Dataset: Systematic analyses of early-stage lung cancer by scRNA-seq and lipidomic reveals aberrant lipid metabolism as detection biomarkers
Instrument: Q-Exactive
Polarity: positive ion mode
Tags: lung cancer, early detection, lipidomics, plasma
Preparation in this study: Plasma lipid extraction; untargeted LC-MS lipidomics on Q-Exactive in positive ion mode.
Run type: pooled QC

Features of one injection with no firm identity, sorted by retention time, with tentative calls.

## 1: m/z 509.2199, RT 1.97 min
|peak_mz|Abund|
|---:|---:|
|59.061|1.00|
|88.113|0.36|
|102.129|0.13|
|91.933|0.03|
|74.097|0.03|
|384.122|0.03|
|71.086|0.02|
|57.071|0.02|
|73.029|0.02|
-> By mass alone: 102.129 C6H16N+, 88.113 C5H14N+, 59.061 C2H7N2+.

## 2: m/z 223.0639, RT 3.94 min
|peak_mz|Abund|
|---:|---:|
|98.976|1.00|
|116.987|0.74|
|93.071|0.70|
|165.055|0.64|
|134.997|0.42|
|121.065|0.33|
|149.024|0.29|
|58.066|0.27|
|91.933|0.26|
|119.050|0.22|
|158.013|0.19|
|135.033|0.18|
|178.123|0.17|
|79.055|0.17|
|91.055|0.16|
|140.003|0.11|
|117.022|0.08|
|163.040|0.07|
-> By mass alone: 93.071 C7H9+, 91.055 C7H7+, 79.055 C6H7+, 58.066 C3H8N+. Commonly read as 91.055 (benzyl or tropylium), though other structures fit.

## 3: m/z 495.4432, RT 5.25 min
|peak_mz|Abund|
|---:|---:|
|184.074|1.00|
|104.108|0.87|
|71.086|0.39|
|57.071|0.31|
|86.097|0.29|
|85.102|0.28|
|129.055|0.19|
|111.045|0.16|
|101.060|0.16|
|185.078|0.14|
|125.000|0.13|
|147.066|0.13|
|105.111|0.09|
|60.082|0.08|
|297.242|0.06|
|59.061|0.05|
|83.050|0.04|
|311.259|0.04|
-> By mass alone: 104.108 C5H14NO+, 86.097 C5H12N+, 85.102 C6H13+, 71.086 C5H11+, 60.082 C3H10N+, 59.061 C2H7N2+, 57.071 C4H9+. Commonly read as 104.108 (choline), though other structures fit.

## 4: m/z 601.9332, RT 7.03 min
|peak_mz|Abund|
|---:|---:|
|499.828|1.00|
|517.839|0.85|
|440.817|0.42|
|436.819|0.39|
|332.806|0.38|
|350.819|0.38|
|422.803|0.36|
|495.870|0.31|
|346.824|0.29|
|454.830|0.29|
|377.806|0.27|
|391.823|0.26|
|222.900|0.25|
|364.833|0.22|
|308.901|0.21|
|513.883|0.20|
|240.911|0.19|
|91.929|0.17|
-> Reads as inorganic or metal-containing ion.

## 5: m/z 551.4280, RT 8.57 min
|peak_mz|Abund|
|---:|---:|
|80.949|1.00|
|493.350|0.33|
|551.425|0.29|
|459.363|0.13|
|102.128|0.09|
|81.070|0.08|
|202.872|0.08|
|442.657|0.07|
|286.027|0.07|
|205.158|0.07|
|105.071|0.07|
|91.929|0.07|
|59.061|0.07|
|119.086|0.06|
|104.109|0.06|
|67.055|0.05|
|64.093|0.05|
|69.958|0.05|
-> Tentative composition C40H55O+. Much of the strong signal is not assigned to this ion.

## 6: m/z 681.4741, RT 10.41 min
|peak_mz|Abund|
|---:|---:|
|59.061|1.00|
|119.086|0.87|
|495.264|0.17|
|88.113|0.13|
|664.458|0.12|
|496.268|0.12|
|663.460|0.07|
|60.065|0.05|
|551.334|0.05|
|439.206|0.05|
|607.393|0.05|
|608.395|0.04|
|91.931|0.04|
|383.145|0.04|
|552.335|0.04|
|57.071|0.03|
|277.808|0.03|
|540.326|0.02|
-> Tentative composition C42H65O7+. Another ion of the same compound would help confirm this. Much of the strong signal is not assigned to this ion.

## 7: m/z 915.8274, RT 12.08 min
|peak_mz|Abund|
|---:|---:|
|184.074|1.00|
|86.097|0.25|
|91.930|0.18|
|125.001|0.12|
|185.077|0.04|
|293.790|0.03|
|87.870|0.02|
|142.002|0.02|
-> Probably SM 49:0;O2, C54H111N2O6P, as [M+H]+.
Peak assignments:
- 125.001 C2H6O4P+
- 86.097 C5H12N+

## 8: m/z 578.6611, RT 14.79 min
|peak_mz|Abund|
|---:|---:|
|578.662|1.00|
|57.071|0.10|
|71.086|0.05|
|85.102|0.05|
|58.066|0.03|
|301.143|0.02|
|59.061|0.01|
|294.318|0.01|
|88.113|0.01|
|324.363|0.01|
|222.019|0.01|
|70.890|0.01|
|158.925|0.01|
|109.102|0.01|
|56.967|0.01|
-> Tentative composition C40H84N+.
Candidates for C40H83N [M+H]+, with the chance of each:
- N,N-dimethyloctatriacontan-1-amine, CCCCCCCCCCCCCCCCCCCCCCCCCCCCCCCCCCCCCCN(C)C: 0.10
- not listed: 0.90
Peak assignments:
- 578.662 precursor
- 324.363 C22H46N+
- 88.113 C5H14N+
- 85.102 C6H13+
- 71.086 C5H11+
- 58.066 C3H8N+
- 57.071 C4H9+
